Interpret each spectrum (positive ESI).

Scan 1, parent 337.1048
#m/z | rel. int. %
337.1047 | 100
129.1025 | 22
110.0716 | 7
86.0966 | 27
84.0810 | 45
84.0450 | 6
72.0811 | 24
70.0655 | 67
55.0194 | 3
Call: Formula candidates: C16H13N6O3+ (95% of fragment height). Small ions: 129.1025 C6H13N2O+, 110.0716 C5H8N3+, 86.0966 C5H12N+, 84.0810 C5H10N+, 84.0450 C4H6NO+, 72.0811 C4H10N+, 70.0655 C4H8N+. Often a marker: 86.0966 (leucine or isoleucine immonium), 84.0810 (lysine or pipecolate immonium), 70.0655 (proline immonium); isomers are possible. RT = 2.6 min

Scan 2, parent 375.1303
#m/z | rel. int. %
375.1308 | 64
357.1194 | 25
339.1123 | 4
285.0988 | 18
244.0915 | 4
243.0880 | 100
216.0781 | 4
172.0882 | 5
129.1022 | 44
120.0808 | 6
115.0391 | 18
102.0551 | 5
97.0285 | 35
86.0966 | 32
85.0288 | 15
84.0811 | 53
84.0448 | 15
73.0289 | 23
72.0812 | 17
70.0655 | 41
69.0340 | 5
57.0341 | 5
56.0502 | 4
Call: Tentative composition C17H19N4O6+. RT = 2.6 min.
Assigned peaks: 375.1308 C17H19N4O6+ precursor | 357.1194 C17H17N4O5+ loss of H2O | 285.0988 C14H13N4O3+ loss of C3H6O3 | 243.0880 C12H11N4O2+ | 129.1022 C6H13N2O+ | 120.0808 C8H10N+ | 115.0391 C5H7O3+ | 102.0551 C4H8NO2+ | 97.0285 C5H5O2+ | 86.0966 C5H12N+ | 85.0288 C4H5O2+ | 84.0811 C5H10N+ | 84.0448 C4H6NO+ | 73.0289 C3H5O2+ | 72.0812 C4H10N+ | 70.0655 C4H8N+ | 69.0340 C4H5O+ | 57.0341 C3H5O+ | 56.0502 C3H6N+
Chance of each structure for C17H18N4O6 [M+H]+: Vitamin B2 aldehyde, Cc1cc2nc3c(=O)[nH]c(=O)nc-3n(CC(O)C(O)C(O)C=O)c2cc1C, p=27% | Cc1cc2nc3c(=O)[nH]c(=O)nc-3n(CC3OC(O)C(O)C3O)c2cc1C, p=9% | not listed, p=64%

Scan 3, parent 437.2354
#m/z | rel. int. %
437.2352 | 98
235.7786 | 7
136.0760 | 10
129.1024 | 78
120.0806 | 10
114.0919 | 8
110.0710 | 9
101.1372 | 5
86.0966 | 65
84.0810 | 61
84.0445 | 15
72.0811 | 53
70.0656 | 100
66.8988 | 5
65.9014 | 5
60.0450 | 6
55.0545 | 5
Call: Formula candidates: C27H34ClN2O+ (83% of fragment height); C16H33N6O8+ (87% of fragment height). Small ions: 136.0760 C8H10NO+, 129.1024 C6H13N2O+, 120.0806 C8H10N+, 114.0919 C6H12NO+, 110.0710 C5H8N3+, 86.0966 C5H12N+, 84.0810 C5H10N+, 84.0445 C4H6NO+, 72.0811 C4H10N+, 70.0656 C4H8N+, 60.0450 C2H6NO+, 55.0545 C4H7+. Often a marker: 86.0966 (leucine or isoleucine immonium), 84.0810 (lysine or pipecolate immonium), 70.0656 (proline immonium); isomers are possible. RT = 2.6 min

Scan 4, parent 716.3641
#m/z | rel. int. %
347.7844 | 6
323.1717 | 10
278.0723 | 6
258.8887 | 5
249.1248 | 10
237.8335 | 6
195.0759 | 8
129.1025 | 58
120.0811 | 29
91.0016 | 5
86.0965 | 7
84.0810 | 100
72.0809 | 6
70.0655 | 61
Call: Tentative composition C34H50N7O10+. RT = 2.6 min.
Assigned peaks: 195.0759 C9H11N2O3+ | 129.1025 C6H13N2O+ | 120.0811 C8H10N+ | 86.0965 C5H12N+ | 84.0810 C5H10N+ | 72.0809 C4H10N+ | 70.0655 C4H8N+

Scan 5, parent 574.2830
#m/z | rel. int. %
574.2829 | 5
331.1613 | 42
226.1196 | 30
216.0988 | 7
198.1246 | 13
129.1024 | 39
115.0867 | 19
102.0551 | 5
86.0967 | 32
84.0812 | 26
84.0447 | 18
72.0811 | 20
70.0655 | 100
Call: C23H40N7O10+; most likely C23H39N7O10 as [M+H]+. No structure assigned. RT = 2.6 min.
Assigned peaks: 574.2829 C23H40N7O10+ precursor | 226.1196 C10H16N3O3+ | 198.1246 C9H16N3O2+ | 129.1024 C6H13N2O+ | 115.0867 C5H11N2O+ | 102.0551 C4H8NO2+ | 86.0967 C5H12N+ | 84.0812 C5H10N+ | 84.0447 C4H6NO+ | 72.0811 C4H10N+ | 70.0655 C4H8N+

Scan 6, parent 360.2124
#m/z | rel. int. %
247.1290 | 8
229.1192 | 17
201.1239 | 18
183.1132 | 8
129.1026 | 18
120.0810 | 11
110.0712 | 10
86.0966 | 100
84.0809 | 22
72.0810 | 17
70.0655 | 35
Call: Tentatively Leu-Asp-Ile, CCC(C)C(NC(=O)C(CC(=O)O)NC(=O)C(N)CC(C)C)C(=O)O or a related isomer (C16H29N3O6, [M+H]+). RT = 2.7 min.
Assigned peaks: 247.1290 C10H19N2O5+ | 229.1192 C10H17N2O4+ | 201.1239 C9H17N2O3+ | 183.1132 C9H15N2O2+ | 129.1026 C6H13N2O+ | 120.0810 C8H10N+ | 110.0712 C5H8N3+ | 86.0966 C5H12N+ | 84.0809 C5H10N+ | 72.0810 C4H10N+ | 70.0655 C4H8N+
Chance of each structure for C16H29N3O6 [M+H]+: Ile-Asp-Ile, CCC(C)C(N)C(=O)NC(CC(=O)O)C(=O)NC(C(=O)O)C(C)CC, p=11% | Leu-Asp-Leu, CC(C)CC(N)C(=O)NC(CC(=O)O)C(=O)NC(CC(C)C)C(=O)O, p=8% | Leu-Asp-Ile, CCC(C)C(NC(=O)C(CC(=O)O)NC(=O)C(N)CC(C)C)C(=O)O, p=7% | Ile-Asp-Leu, CCC(C)C(N)C(=O)NC(CC(=O)O)C(=O)NC(CC(C)C)C(=O)O, p=6% | not listed, p=68%

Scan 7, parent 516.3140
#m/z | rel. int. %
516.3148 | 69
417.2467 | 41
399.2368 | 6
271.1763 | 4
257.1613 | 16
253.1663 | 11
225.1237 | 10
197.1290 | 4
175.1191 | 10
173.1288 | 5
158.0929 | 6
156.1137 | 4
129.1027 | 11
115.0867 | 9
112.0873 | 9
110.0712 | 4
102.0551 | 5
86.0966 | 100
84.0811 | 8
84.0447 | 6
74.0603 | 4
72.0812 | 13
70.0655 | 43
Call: C22H42N7O7+; most likely C22H41N7O7 as [M+H]+. No structure assigned. RT = 2.7 min.
Assigned peaks: 516.3148 C22H42N7O7+ precursor | 417.2467 C17H33N6O6+ loss of C5H9NO | 271.1763 C12H23N4O3+ | 257.1613 C11H21N4O3+ | 253.1663 C12H21N4O2+ | 225.1237 C11H17N2O3+ | 197.1290 C10H17N2O2+ | 175.1191 C6H15N4O2+ | 173.1288 C8H17N2O2+ | 158.0929 C6H12N3O2+ | 156.1137 C7H14N3O+ | 129.1027 C6H13N2O+ | 115.0867 C5H11N2O+ | 112.0873 C5H10N3+ | 110.0712 C5H8N3+ | 102.0551 C4H8NO2+ | 86.0966 C5H12N+ | 84.0811 C5H10N+ | 84.0447 C4H6NO+ | 74.0603 C3H8NO+ | 72.0812 C4H10N+ | 70.0655 C4H8N+

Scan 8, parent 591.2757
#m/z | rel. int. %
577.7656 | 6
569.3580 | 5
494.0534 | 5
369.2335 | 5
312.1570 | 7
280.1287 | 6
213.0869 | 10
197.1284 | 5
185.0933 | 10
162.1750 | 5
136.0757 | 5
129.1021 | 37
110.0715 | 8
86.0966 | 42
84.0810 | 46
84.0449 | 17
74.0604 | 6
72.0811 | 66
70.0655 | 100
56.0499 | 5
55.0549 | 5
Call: C27H39N6O9+; most likely C27H38N6O9 as [M+H]+. No structure assigned. This scan alone may not settle the call. RT = 2.8 min.
Assigned peaks: 280.1287 C13H18N3O4+ | 213.0869 C9H13N2O4+ | 197.1284 C10H17N2O2+ | 136.0757 C8H10NO+ | 129.1021 C6H13N2O+ | 110.0715 C5H8N3+ | 86.0966 C5H12N+ | 84.0810 C5H10N+ | 84.0449 C4H6NO+ | 74.0604 C3H8NO+ | 72.0811 C4H10N+ | 70.0655 C4H8N+ | 56.0499 C3H6N+ | 55.0549 C4H7+
Chance of each structure for C27H38N6O9 [M+H]+: CC(C)C(NC(=O)C1CCCN1C(=O)C(N)CC(=O)O)C(=O)NC(CC(N)=O)C(=O)NC(Cc1ccccc1)C(=O)O (in silico), p=15% | not listed, p=85%

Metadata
Source: Mus musculus
Acquired on: Q Exactive
Sample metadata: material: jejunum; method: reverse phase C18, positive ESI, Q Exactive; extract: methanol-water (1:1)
Dataset: ABX 3D Mouse Plates 1-16
